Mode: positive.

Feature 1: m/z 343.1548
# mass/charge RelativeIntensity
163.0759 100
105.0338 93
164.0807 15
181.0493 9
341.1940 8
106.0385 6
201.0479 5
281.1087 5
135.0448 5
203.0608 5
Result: Tentatively Di(propylene glycol) dibenzoate, CC(COCC(C)OC(=O)c1ccccc1)OC(=O)c1ccccc1 (C20H22O5, [M+H]+). Likely class: Benzene and substituted derivatives. tR 176 s.
Fragment ions: 105.0338 C7H5O+; 135.0448 C8H7O2+; 163.0759 C10H11O2+; 181.0493 C9H9O4+
Chance of each structure for C20H22O5 [M+H]+: Di(propylene glycol) dibenzoate, CC(COCC(C)OC(=O)c1ccccc1)OC(=O)c1ccccc1, p=0.60; 2-(2-benzoyloxypropoxy)propyl benzoate, CC(COC(=O)c1ccccc1)OCC(C)OC(=O)c1ccccc1, p=0.11; 3-(3-benzoyloxypropoxy)propyl benzoate, O=C(OCCCOCCCOC(=O)c1ccccc1)c1ccccc1, p=0.10; 2-(1-benzoyloxypropan-2-yloxy)propyl benzoate, CC(COC(=O)c1ccccc1)OC(C)COC(=O)c1ccccc1, p=0.09; something else, p=0.10

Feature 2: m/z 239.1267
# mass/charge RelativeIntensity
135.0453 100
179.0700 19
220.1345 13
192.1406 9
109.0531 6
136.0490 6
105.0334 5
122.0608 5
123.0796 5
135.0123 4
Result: Ion C13H19O4+, likely [M+H]+ of C13H18O4; structure open. tR 177 s.
Fragment ions: 105.0334 C7H5O+; 123.0796 C8H11O+; 135.0453 C8H7O2+; 179.0700 C10H11O3+ loss of C3H8O
Chance of each structure for C13H18O4 [M+H]+: 2-propan-2-yloxyethyl 4-methoxybenzoate, COc1ccc(C(=O)OCCOC(C)C)cc1, p=0.28; 2-propoxyethyl 4-methoxybenzoate, CCCOCCOC(=O)c1ccc(OC)cc1, p=0.20; something else, p=0.52

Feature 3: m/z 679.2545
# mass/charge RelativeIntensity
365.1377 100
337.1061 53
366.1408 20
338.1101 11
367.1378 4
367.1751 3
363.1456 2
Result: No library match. Candidate ion formulas, none certain: C40H39O10+, score 0.31. tR 178 s.

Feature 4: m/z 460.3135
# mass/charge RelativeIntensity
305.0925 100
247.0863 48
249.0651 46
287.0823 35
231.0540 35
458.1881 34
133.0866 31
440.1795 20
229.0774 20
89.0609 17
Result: Tentative composition C20H46NO10+. This scan alone may not settle the call. tR 179 s.

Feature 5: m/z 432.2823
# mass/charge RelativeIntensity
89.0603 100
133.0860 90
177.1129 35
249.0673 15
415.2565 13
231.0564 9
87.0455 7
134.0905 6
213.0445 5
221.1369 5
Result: [M+NH4]+ of C18H38O10, probably Nonaethylene glycol, OCCOCCOCCOCCOCCOCCOCCOCCOCCO. Likely class: Organooxygen compounds. tR 180 s.
Fragment ions: 87.0455 C4H7O2+; 89.0603 C4H9O2+ (piece *CCOCCO); 133.0860 C6H13O3+ (piece *CCOCCOCCO); 177.1129 C8H17O4+ (piece *CCOCCOCCOCCO); 221.1369 C10H21O5+ (piece *CCOCCOCCOCCOCCO); 415.2565 C18H39O10+ loss of NH3
Chance of each structure for C18H38O10 [M+NH4]+: Nonaethylene glycol, OCCOCCOCCOCCOCCOCCOCCOCCOCCO, p=0.86; something else, p=0.14

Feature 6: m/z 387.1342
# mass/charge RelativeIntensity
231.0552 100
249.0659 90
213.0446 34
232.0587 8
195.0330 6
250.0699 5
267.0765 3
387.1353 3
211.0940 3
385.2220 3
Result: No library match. Candidate ion formulas, none certain: C20H20FN2O5+, score 0.09. tR 181 s.

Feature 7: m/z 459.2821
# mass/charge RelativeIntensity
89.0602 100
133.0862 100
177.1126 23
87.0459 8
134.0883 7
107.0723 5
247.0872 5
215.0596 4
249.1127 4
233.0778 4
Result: [M+H]+ of C20H42O11, probably decaethylene glycol, OCCOCCOCCOCCOCCOCCOCCOCCOCCOCCO. Likely class: Organooxygen compounds. tR 187 s.
Fragment ions: 87.0459 C4H7O2+; 89.0602 C4H9O2+ (piece *CCOCCO); 107.0723 C4H11O3+ (piece *OCCOCCO); 133.0862 C6H13O3+ (piece *CCOCCOCCO); 177.1126 C8H17O4+ (piece *CCOCCOCCOCCO)
Chance of each structure for C20H42O11 [M+H]+: decaethylene glycol, OCCOCCOCCOCCOCCOCCOCCOCCOCCOCCO, p=0.86; something else, p=0.14

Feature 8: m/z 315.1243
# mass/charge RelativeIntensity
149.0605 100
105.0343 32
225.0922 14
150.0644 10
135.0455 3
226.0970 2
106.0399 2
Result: [M+H]+ of C18H18O5; probably Diethylene glycol dibenzoate, O=C(OCCOCCOC(=O)c1ccccc1)c1ccccc1 or a near isomer. tR 189 s.
Fragment ions: 105.0343 C7H5O+; 149.0605 C9H9O2+; 225.0922 C15H13O2+ loss of C3H6O3
Chance of each structure for C18H18O5 [M+H]+: Diethylene glycol dibenzoate, O=C(OCCOCCOC(=O)c1ccccc1)c1ccccc1, p=0.48; something else, p=0.52

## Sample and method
Organism: Homo sapiens
Instrument: maXis
Preparation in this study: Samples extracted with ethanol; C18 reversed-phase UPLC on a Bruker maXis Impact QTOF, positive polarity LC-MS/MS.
Clinical group: healthy late preterm infant
Material: oral cavity swab
Method: C18 RP-UPLC maXis Impact positive mode
